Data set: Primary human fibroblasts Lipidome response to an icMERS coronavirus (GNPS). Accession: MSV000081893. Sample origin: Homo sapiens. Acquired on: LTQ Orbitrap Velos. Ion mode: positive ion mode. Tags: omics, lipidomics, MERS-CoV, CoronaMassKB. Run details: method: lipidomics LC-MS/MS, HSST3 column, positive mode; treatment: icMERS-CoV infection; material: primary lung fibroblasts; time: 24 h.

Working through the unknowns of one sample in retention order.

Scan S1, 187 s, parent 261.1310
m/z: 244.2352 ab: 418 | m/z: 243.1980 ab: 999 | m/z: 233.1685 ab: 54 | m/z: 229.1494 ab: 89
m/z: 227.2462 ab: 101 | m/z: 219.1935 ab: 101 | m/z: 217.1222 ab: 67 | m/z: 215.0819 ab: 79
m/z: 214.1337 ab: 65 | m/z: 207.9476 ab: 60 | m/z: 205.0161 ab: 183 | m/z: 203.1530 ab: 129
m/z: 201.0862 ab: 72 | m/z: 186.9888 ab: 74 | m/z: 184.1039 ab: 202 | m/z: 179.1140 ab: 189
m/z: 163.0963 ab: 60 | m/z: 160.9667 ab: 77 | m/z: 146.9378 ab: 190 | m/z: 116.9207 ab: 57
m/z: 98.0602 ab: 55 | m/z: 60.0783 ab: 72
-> Tentative composition C10H22NaO6+. Another ion of the same compound would help confirm this.

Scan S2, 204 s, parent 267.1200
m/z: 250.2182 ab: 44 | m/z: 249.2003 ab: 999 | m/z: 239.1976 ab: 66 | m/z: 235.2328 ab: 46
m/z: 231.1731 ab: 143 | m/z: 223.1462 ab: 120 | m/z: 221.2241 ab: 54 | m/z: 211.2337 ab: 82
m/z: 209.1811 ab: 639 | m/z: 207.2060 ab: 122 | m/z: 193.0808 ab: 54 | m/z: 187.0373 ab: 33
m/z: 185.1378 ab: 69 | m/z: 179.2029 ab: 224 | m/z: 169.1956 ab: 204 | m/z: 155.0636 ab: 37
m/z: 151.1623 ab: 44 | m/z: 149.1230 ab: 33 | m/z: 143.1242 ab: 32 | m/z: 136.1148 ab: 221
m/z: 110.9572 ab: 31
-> Composition C12H20NaO5+; not identified further. A better scan would help confirm this. Much of the strong signal is not assigned to this ion.

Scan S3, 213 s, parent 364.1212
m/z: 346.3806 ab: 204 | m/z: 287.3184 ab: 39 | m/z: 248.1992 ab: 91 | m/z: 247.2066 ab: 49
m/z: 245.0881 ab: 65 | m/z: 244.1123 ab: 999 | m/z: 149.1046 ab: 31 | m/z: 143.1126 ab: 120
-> Composition C12H23NNaO10+; not identified further. A better scan would help confirm this.

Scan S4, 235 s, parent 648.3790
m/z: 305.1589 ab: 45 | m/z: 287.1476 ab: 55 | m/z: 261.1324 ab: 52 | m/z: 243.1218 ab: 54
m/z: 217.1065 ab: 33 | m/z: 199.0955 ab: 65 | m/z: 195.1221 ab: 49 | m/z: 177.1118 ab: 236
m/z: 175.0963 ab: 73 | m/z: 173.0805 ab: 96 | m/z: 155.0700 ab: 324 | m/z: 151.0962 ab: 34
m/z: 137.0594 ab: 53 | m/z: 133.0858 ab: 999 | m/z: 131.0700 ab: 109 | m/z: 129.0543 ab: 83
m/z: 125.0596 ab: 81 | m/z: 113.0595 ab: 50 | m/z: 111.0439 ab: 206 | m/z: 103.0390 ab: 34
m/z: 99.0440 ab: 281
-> C28H58NO15+; most likely C28H54O15 as [M+NH4]+. No structure assigned.
Peaks: 99.0440 C5H7O2+ | 111.0439 C6H7O2+ | 113.0595 C6H9O2+ | 125.0596 C7H9O2+ | 129.0543 C6H9O3+ | 131.0700 C6H11O3+ | 133.0858 C6H13O3+ | 137.0594 C8H9O2+ | 155.0700 C8H11O3+ | 173.0805 C8H13O4+ | 175.0963 C8H15O4+ | 177.1118 C8H17O4+ | 195.1221 C8H19O5+ | 199.0955 C10H15O4+ | 243.1218 C12H19O5+ | 261.1324 C12H21O6+ | 287.1476 C14H23O6+ | 305.1589 C14H25O7+

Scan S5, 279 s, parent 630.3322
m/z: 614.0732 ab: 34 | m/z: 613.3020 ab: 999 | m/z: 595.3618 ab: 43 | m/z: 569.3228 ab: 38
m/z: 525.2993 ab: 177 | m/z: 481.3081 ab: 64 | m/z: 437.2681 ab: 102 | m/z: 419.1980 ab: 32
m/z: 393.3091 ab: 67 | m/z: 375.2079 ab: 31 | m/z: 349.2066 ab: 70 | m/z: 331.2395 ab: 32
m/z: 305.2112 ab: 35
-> Ranked ion formulas (unconfirmed): C40H44N3O4+ (89% of fragment height); C33H48N3O9+ (89% of fragment height); C37H45FN3O5+ (92% of fragment height).

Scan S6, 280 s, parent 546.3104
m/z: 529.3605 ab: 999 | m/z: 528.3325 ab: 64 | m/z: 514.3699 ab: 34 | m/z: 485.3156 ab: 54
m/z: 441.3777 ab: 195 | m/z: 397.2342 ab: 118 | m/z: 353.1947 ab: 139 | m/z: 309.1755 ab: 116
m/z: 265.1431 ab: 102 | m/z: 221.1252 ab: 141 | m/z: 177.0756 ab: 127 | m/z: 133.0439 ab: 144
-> Tentative composition C23H48NO13+. A better scan would help confirm this. Much of the strong signal is not assigned to this ion.

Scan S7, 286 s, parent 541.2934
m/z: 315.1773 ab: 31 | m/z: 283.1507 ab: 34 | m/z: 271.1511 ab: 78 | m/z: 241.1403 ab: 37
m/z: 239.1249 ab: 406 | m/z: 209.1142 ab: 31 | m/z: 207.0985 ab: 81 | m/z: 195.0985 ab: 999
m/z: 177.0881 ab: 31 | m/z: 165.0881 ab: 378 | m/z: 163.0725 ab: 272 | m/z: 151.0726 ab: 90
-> Ranked ion formulas (unconfirmed): C27H45N2O7S+ (100% of fragment height).

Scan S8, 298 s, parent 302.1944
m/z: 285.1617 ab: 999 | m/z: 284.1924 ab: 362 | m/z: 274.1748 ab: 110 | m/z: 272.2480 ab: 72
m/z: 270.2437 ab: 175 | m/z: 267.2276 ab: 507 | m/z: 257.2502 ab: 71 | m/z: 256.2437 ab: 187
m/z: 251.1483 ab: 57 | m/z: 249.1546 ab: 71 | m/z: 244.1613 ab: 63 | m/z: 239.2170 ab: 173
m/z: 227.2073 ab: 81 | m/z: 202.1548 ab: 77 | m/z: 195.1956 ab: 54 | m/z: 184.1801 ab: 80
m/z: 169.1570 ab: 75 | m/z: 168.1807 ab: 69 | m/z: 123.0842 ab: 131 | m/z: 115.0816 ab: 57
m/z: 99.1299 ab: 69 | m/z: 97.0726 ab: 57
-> Tentative composition C15H28NO5+. A better scan would help confirm this. Much of the strong signal is not assigned to this ion.

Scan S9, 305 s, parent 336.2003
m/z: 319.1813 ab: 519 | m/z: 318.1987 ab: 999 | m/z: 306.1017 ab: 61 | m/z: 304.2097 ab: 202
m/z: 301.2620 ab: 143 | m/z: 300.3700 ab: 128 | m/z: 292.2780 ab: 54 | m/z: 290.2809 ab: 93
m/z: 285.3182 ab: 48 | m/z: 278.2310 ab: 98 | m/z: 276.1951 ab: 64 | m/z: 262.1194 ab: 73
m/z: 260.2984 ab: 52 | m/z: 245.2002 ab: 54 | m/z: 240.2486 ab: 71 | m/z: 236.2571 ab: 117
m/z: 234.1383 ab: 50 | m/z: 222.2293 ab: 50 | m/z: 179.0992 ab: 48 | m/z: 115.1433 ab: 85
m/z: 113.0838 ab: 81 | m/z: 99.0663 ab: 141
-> Tentative composition C15H30NO7+. Another ion of the same compound would help confirm this. Much of the strong signal is not assigned to this ion.

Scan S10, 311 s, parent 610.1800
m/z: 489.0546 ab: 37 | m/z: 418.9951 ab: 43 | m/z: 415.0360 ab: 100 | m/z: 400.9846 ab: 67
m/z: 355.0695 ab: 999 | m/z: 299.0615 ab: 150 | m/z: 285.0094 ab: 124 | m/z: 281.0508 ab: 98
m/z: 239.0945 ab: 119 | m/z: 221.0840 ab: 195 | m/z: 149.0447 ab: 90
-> Likely siloxane background ion. A better scan would help confirm this.

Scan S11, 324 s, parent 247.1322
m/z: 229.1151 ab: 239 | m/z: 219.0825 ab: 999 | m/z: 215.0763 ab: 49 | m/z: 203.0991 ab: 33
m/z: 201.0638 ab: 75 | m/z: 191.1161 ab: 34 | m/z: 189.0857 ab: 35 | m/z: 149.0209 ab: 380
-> Composition C15H19O3+; not identified further. A better scan would help confirm this. Much of the strong signal is not assigned to this ion.

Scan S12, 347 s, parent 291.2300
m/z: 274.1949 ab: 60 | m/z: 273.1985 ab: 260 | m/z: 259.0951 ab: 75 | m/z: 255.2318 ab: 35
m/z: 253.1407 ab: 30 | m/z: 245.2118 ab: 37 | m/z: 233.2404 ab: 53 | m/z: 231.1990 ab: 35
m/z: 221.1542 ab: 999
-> Ranked ion formulas (unconfirmed): C19H31O2+ (37% of fragment height).

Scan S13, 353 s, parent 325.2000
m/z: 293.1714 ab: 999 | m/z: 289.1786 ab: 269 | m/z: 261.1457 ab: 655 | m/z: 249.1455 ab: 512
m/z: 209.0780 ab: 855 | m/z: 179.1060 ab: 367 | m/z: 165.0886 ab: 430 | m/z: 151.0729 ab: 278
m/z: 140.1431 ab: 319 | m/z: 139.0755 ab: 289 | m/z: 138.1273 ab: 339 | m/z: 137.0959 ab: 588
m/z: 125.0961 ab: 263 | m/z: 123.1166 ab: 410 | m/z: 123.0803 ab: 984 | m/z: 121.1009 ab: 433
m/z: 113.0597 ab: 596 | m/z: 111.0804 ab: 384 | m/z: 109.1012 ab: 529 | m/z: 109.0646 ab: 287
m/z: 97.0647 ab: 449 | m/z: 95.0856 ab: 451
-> Neutral losses: 2 H2O to 289.1786. By mass alone: 140.1431 C9H18N+.

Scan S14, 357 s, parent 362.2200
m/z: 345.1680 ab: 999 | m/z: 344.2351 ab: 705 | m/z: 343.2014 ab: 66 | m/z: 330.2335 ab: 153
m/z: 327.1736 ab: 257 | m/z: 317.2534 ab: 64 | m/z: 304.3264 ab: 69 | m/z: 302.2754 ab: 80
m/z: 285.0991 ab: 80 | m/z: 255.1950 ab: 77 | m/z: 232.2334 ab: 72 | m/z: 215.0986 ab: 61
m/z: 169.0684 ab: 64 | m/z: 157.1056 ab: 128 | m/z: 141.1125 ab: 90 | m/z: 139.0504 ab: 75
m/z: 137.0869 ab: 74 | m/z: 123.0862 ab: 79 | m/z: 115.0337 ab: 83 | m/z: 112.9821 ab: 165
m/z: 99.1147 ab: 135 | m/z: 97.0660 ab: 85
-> Tentative composition C17H32NO7+. A better scan would help confirm this. Much of the strong signal is not assigned to this ion.

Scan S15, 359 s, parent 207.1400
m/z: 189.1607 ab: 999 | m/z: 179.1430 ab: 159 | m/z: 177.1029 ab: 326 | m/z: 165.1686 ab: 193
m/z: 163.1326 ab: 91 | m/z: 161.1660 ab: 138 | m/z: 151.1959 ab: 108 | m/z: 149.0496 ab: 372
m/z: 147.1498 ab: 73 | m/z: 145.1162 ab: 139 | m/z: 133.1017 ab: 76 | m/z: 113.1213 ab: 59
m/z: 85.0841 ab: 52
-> By mass alone: 161.1660 C8H21N2O+, 147.1498 C7H19N2O+, 133.1017 C10H13+.
